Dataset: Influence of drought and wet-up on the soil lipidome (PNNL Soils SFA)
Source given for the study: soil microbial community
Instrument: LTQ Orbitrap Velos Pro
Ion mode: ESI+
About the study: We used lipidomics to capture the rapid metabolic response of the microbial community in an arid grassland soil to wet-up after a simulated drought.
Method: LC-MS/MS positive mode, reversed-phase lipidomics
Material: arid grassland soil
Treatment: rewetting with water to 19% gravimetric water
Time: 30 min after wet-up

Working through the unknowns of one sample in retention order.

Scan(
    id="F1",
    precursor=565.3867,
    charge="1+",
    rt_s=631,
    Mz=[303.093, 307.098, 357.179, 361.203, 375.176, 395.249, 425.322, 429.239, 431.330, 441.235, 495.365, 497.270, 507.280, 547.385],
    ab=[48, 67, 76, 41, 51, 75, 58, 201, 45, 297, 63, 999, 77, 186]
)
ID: Composition C36H53O5+; not identified further. A better scan would help confirm this. Some main peaks are unassigned, so the spectrum may be mixed.

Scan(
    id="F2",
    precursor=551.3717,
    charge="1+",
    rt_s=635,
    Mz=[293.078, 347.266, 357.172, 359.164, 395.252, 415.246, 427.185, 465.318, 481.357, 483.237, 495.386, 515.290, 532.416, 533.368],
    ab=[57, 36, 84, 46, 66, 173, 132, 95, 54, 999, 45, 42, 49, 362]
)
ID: Ion formula probably C35H51O5+. A better scan would help confirm this. Some main peaks are unassigned, so the spectrum may be mixed.

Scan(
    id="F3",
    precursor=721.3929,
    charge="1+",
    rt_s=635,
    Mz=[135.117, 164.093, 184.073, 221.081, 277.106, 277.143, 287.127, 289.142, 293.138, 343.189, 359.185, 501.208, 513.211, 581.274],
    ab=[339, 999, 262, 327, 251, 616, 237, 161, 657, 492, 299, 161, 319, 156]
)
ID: Low-mass fragments fit 164.093 C7H10N5+, 135.117 C10H15+.

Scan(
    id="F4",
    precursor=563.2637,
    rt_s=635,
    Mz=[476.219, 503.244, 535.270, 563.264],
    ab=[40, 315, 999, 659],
    annotation=["", "C32H31N4O2+ loss of C2H4O2", "C33H35N4O3+ loss of CO", "C34H35N4O4+ precursor"]
)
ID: Ion formula probably C34H35N4O4+.
Candidates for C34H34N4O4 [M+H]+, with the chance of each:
C=CC1=C(C)c2cc3[nH]c(cc4nc(cc5[nH]c(cc1n2)c(C)c5CCC(=O)O)C(CCOC=O)=C4C)c(C)c3C=C (20%)
not listed (80%)

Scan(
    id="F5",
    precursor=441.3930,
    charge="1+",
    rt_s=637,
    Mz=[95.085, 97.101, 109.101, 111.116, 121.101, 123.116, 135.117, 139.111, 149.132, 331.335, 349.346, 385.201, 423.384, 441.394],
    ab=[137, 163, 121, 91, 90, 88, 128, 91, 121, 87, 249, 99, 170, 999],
    annotation=["C7H11+", "C7H13+", "C8H13+", "C8H15+", "C9H13+", "C9H15+", "C10H15+", "C9H15O+", "C11H17+", "C24H43+", "C24H45O+ loss of C3H8O3", "", "C27H51O3+ loss of H2O", "C27H53O4+ precursor"]
)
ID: A weak lead: MG 24:1, C27H52O4, [M+H]+.

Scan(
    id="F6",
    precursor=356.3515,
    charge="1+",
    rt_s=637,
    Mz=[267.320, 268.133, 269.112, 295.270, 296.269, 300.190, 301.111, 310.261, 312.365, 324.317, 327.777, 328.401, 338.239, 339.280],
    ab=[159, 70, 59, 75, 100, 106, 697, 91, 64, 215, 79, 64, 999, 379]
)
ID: Ion formula probably C22H46NO2+.

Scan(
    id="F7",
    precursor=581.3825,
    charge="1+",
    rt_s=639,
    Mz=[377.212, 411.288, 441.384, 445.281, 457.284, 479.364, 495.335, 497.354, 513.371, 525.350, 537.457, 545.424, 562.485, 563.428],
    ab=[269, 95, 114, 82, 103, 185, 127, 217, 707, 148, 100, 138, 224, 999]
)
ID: Ion formula probably C36H53O6+. A better scan would help confirm this. Some main peaks are unassigned, so the spectrum may be mixed.

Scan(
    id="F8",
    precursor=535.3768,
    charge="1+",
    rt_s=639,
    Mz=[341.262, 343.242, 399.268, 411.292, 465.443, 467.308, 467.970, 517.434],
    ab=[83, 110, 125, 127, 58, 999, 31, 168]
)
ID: Ion formula probably C35H51O4+. A better scan would help confirm this. Some main peaks are unassigned, so the spectrum may be mixed.

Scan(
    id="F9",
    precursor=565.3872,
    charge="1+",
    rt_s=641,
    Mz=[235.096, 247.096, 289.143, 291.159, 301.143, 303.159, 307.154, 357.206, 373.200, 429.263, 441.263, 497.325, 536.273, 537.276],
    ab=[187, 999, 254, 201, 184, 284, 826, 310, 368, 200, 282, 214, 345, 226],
    annotation=["C13H15O4+", "C14H15O4+", "C17H21O4+", "C17H23O4+", "C18H21O4+", "C18H23O4+", "C17H23O5+", "C22H29O4+", "C22H29O5+", "C26H37O5+", "C27H37O5+", "C31H45O5+ loss of C5H8", "", ""]
)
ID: Likely formula C36H52O5 ([M+H]+, ion C36H53O5+).

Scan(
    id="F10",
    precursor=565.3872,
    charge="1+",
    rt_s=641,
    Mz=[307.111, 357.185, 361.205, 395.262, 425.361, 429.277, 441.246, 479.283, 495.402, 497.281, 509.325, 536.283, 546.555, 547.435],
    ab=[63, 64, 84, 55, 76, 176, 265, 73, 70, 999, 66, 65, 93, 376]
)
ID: Composition C36H53O5+; not identified further. A better scan would help confirm this. Some main peaks are unassigned, so the spectrum may be mixed.

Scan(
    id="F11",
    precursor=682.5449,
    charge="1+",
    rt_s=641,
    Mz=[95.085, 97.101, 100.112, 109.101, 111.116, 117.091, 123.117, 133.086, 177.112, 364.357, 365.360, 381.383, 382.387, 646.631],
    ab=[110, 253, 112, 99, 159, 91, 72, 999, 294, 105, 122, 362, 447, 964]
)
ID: Likely inorganic or metal-containing ion. A better scan would help confirm this.

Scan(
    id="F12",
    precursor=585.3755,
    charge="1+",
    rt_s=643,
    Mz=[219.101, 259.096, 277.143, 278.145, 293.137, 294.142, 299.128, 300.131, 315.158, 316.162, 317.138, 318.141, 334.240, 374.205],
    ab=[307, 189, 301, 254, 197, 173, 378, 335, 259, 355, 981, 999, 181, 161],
    annotation=["C13H15O3+", "C15H15O4+", "C16H21O4+", "", "C16H21O5+", "", "C18H19O4+", "", "C19H23O4+", "", "C18H21O5+", "C25H18+•", "", ""]
)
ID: Ion formula probably C35H53O7+. A better scan would help confirm this.

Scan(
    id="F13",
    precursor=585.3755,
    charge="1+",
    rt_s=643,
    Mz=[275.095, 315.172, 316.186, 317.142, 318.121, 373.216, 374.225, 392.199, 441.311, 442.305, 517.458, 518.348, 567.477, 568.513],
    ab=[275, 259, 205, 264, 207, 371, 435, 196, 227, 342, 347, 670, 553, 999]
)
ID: Ion formula probably C35H53O7+. A better scan would help confirm this. Some main peaks are unassigned, so the spectrum may be mixed.

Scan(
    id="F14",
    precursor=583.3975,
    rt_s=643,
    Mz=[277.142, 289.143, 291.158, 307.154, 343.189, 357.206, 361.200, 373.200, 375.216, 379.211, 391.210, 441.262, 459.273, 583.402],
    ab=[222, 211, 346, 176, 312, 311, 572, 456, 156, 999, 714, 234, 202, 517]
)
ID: Tentative formulas, best first: C36H55O6+ (96% of fragment height). Assuming C36H55O6+: peaks explained: 459.273 C27H39O6+, 441.262 C27H37O5+, 391.210 C22H31O6+, 379.211 C21H31O6+, 375.216 C22H31O5+, 373.200 C22H29O5+, 361.200 C21H29O5+, 357.206 C22H29O4+, 343.189 C21H27O4+, 307.154 C17H23O5+, 291.158 C17H23O4+, 289.143 C17H21O4+, 277.142 C16H21O4+.

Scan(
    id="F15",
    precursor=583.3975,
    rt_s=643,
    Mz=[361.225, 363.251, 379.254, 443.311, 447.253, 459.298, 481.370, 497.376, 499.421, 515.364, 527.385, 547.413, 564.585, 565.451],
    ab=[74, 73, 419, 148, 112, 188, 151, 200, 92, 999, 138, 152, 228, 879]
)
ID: Composition C36H55O6+; not identified further. A better scan would help confirm this. Some main peaks are unassigned, so the spectrum may be mixed.

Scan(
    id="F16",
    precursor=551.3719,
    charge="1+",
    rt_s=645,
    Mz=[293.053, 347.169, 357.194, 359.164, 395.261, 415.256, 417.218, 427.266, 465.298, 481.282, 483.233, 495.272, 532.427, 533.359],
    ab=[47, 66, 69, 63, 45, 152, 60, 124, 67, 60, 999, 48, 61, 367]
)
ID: Ion formula probably C35H51O5+. A better scan would help confirm this. Some main peaks are unassigned, so the spectrum may be mixed.

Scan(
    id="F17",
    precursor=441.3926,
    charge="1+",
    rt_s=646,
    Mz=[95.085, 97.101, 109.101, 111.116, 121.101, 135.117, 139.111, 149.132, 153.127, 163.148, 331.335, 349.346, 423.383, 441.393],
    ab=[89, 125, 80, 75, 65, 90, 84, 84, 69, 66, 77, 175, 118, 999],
    annotation=["C7H11+", "C7H13+", "C8H13+", "C8H15+", "C9H13+", "C10H15+", "C9H15O+", "C11H17+", "C10H17O+", "C12H19+", "C24H43+", "C24H45O+ loss of C3H8O3", "C27H51O3+ loss of H2O", "C27H53O4+ precursor"]
)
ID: A weak lead: MG 24:1, C27H52O4, [M+H]+.

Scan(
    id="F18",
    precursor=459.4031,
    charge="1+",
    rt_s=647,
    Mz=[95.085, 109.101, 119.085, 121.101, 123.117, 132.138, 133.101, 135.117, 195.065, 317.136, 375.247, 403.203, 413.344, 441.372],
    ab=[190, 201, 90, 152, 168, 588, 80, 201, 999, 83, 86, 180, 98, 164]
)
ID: Ion formula probably C27H55O5+. A better scan would help confirm this.

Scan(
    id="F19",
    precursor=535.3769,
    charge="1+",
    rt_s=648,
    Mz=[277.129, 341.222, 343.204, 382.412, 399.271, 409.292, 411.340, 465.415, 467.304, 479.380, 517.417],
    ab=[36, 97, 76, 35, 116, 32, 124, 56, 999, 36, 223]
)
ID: Ion formula probably C35H51O4+. A better scan would help confirm this. Some main peaks are unassigned, so the spectrum may be mixed.

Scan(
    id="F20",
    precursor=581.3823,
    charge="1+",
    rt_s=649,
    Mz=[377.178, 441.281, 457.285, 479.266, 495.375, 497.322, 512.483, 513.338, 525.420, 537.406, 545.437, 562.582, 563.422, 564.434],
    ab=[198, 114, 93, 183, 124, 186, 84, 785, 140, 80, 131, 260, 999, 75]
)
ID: Ion formula probably C36H53O6+. A better scan would help confirm this. Some main peaks are unassigned, so the spectrum may be mixed.

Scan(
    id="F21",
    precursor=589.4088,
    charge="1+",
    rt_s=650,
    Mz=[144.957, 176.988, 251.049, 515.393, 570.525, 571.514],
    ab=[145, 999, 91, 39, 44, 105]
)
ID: Ion formula probably C35H57O7+. This ion alone may not settle the call. Some main peaks are unassigned, so the spectrum may be mixed.

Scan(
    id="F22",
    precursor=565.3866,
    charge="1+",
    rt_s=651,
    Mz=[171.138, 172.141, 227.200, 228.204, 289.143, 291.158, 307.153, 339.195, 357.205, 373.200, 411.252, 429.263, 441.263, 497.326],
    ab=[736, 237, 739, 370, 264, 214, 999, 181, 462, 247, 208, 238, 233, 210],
    annotation=["C10H19O2+", "", "C14H27O2+", "", "C17H21O4+", "C17H23O4+", "C17H23O5+", "C22H27O3+", "C22H29O4+", "C22H29O5+", "C26H35O4+", "C26H37O5+", "C27H37O5+", "C31H45O5+ loss of C5H8"]
)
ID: Ion formula probably C36H53O5+.

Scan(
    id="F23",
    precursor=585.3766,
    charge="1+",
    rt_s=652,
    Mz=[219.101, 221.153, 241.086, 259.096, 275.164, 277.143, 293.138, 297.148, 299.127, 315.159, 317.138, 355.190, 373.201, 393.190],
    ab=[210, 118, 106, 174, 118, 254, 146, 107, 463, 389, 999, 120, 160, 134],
    annotation=["C13H15O3+", "C14H21O2+", "C15H13O3+", "C15H15O4+", "C17H23O3+", "C16H21O4+", "C16H21O5+", "C19H21O3+", "C18H19O4+", "C19H23O4+", "C18H21O5+", "C22H27O4+", "C22H29O5+", "C21H29O7+"]
)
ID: Ion formula probably C35H53O7+.

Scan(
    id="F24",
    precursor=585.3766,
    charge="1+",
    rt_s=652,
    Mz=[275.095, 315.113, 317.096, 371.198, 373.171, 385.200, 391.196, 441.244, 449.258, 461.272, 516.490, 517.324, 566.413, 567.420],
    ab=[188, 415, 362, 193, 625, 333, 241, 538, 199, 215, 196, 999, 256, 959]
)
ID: Ion formula probably C35H53O7+. A better scan would help confirm this. Some main peaks are unassigned, so the spectrum may be mixed.

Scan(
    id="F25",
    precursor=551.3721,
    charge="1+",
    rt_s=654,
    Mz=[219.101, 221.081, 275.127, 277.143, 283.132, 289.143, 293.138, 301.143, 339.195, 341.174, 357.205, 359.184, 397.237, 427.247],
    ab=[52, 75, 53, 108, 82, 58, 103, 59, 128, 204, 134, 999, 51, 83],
    annotation=["C13H15O3+", "C12H13O4+", "C16H19O4+", "C16H21O4+", "C18H19O3+", "C17H21O4+", "C16H21O5+", "C18H21O4+", "C22H27O3+", "C21H25O4+", "C22H29O4+", "C21H27O5+", "C25H33O4+", "C26H35O5+"]
)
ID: Likely formula C35H50O5 ([M+H]+, ion C35H51O5+). Likely class: Prenol lipids.

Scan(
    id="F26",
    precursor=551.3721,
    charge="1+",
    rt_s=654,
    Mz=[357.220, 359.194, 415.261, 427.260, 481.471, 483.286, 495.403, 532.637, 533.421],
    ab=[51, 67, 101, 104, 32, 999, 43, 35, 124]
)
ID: Ion formula probably C35H51O5+. A better scan would help confirm this. Some main peaks are unassigned, so the spectrum may be mixed.

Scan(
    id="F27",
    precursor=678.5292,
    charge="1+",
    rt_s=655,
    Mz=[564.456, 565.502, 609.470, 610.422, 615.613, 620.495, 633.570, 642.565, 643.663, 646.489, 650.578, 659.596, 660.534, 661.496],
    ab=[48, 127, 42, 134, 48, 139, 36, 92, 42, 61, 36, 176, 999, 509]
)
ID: Likely inorganic or metal-containing ion. A better scan would help confirm this.

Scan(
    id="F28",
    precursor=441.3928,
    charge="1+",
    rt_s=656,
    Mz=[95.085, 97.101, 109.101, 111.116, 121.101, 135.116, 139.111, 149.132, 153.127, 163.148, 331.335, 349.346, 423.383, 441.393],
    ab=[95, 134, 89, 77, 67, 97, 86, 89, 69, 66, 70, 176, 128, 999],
    annotation=["C7H11+", "C7H13+", "C8H13+", "C8H15+", "C9H13+", "C10H15+", "C9H15O+", "C11H17+", "C10H17O+", "C12H19+", "C24H43+", "C24H45O+ loss of C3H8O3", "C27H51O3+ loss of H2O", "C27H53O4+ precursor"]
)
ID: A weak lead: MG 24:1, C27H52O4, [M+H]+.

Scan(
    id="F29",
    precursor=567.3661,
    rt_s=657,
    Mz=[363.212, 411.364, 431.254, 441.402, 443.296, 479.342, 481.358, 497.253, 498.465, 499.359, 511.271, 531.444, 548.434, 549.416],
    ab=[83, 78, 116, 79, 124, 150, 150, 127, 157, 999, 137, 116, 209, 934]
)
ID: Ion formula probably C35H51O6+. A better scan would help confirm this. Some main peaks are unassigned, so the spectrum may be mixed.
